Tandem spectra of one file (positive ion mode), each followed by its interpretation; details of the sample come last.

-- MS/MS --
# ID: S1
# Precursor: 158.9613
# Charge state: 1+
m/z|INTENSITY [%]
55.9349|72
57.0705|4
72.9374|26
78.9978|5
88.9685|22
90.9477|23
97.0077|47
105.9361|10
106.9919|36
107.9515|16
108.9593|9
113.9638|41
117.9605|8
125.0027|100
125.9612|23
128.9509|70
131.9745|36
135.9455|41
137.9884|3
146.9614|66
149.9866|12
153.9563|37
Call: Reads as inorganic or metal-containing ion. Observed at 3.5 min.

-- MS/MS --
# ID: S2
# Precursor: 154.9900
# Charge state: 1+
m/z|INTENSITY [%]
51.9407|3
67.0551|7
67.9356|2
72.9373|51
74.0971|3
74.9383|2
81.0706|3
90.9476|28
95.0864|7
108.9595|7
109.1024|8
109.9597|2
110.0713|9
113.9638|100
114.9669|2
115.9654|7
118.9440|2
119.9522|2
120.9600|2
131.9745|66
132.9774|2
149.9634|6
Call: Reads as inorganic or metal-containing ion. Observed at 3.5 min.

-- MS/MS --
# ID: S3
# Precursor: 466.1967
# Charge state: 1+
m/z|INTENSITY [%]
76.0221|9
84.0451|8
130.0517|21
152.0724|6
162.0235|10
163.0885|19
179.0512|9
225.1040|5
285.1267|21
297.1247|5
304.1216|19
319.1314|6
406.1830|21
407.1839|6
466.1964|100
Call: Tentative composition C25H28N3O6+. A better scan would help confirm this. Observed at 3.5 min.
Structure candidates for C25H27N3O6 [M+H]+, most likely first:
- C=CC1=C(C)C(=Cc2[nH]c(C=C3NC(=O)C(C)=C3CCC(=O)O)c(CCC(=O)O)c2C)NC1=O (22%)
- Uroerythrin, C=CC1=C(C)C(=O)N=C1C=c1[nH]c(=Cc2[nH]c(O)c(C)c2CCC(=O)O)c(CCC(=O)O)c1C (21%)
- something else (57%)

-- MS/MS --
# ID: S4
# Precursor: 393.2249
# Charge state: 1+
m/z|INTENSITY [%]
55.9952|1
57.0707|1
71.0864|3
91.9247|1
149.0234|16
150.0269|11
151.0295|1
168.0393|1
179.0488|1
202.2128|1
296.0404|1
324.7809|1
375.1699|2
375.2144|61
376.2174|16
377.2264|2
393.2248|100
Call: Neutral losses: H2O to 375.2144. Fragments: 375.2144 C20H32NaO5+, 149.0234 C8H5O3+, 71.0864 C5H11+. [M+Na]+ of C20H34O6; best candidate, uncertain: 6-keto-PGF1a, CCCCCC(O)C=CC1C(O)CC(O)C1CC(=O)CCCCC(=O)O. Likely class: Fatty Acyls. Observed at 3.6 min.
Structure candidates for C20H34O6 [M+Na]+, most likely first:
- 6-keto-PGF1a, CCCCCC(O)C=CC1C(O)CC(O)C1CC(=O)CCCCC(=O)O (62%)
- TXB2, CCCCCC(O)C=CC1OC(O)CC(O)C1CC=CCCCC(=O)O (12%)
- 19R-Hydroxy-PGE1, CC(O)CCCC(O)C=CC1C(O)CC(=O)C1CCCCCCC(=O)O (6%)
- something else (20%)

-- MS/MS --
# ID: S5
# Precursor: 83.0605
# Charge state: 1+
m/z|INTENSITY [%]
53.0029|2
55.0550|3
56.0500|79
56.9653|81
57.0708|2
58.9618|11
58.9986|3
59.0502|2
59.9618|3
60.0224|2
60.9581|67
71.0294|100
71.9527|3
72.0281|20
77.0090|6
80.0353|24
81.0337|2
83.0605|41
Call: Neutral losses: HCN to 56.0500. Tentative composition C4H7N2+. This spectrum alone may not be enough to confirm it. Some main peaks are unassigned, so the spectrum may be mixed. Observed at 3.7 min.

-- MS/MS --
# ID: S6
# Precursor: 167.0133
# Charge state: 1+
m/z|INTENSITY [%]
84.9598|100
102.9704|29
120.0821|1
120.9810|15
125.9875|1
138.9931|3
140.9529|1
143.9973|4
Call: Reads as inorganic or metal-containing ion. Observed at 3.8 min.

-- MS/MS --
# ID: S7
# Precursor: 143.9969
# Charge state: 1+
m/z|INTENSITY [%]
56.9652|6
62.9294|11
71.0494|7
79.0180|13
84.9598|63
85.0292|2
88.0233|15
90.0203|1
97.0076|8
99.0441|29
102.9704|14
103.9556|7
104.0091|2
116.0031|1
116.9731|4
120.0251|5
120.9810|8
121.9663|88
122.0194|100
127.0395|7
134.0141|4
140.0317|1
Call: Reads as inorganic or metal-containing ion. A better scan would help confirm this. Observed at 3.8 min.

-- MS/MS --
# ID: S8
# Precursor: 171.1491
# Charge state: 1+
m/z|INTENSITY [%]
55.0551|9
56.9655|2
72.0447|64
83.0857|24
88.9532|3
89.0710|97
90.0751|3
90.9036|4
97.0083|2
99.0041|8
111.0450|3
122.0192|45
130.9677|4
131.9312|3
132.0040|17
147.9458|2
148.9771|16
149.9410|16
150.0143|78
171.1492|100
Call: Assigned ions: 89.0710 C3H9N2O+, 83.0857 C6H11+, 72.0447 C3H6NO+, 55.0551 C4H7+. [M+H]+ of C9H18N2O; best candidate, uncertain: 3-Cyclohexyl-1,1-dimethylurea, CN(C)C(=O)NC1CCCCC1. Observed at 3.8 min.
Structure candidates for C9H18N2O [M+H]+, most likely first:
- 3-Cyclohexyl-1,1-dimethylurea, CN(C)C(=O)NC1CCCCC1 (62%)
- something else (38%)

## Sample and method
Organism: Mus musculus
Mass spectrometer: Q-Exactive
Preparation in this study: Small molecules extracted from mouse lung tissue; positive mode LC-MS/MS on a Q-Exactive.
Genotype: LDLR knockout
Medium: high-fat diet
Method: positive mode LC-MS/MS, Q-Exactive
Material: lung tissue
Study: Mouse Lung Tissue Extract
